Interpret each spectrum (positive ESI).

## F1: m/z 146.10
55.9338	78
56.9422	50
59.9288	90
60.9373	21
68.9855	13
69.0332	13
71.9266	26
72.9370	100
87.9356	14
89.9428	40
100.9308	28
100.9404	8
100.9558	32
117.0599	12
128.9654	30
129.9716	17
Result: Reads as inorganic or metal-containing ion. RT = 2.5 min

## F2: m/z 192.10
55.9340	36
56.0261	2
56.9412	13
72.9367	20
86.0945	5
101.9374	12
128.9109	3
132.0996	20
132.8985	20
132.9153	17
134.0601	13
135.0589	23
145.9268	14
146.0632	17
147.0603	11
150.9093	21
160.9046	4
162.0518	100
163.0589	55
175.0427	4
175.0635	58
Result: Reads as inorganic or metal-containing ion. A better scan would help confirm this. RT = 2.5 min

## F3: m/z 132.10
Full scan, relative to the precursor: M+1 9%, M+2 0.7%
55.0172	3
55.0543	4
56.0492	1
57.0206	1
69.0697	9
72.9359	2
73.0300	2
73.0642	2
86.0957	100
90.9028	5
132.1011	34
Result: Formula: undetermined. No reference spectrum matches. RT = 2.5 min

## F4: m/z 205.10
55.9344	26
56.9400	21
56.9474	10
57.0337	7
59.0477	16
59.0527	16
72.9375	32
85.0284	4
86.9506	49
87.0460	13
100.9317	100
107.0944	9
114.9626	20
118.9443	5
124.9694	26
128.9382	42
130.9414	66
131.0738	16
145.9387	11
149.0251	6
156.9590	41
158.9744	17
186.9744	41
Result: Reads as inorganic or metal-containing ion. A better scan would help confirm this. RT = 2.5 min

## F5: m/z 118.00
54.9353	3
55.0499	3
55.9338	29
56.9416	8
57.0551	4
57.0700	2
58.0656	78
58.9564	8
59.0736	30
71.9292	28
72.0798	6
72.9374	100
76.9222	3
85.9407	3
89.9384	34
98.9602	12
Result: Reads as inorganic or metal-containing ion. RT = 2.5 min

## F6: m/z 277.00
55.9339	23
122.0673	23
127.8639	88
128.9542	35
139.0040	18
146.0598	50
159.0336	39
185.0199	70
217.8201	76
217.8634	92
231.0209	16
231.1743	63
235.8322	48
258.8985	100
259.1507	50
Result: Reads as inorganic or metal-containing ion. A better scan would help confirm this. RT = 2.5 min

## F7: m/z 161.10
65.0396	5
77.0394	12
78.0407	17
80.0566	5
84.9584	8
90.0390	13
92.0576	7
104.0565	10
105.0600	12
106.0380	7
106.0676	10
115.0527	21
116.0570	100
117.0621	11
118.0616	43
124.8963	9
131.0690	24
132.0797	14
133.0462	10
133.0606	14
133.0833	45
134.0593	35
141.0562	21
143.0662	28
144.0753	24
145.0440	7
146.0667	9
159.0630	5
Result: Reads as inorganic or metal-containing ion. A better scan would help confirm this. RT = 2.5 min

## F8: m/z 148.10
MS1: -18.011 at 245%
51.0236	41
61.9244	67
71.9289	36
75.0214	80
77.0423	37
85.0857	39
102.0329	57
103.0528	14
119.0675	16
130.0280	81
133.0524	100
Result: Reads as inorganic or metal-containing ion. A better scan would help confirm this. RT = 2.5 min

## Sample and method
Source: Mus musculus
MS platform: ABI Sciex 5600 TripleTOF
Genotype: wild type
Material: serum
Treatment: untreated control
This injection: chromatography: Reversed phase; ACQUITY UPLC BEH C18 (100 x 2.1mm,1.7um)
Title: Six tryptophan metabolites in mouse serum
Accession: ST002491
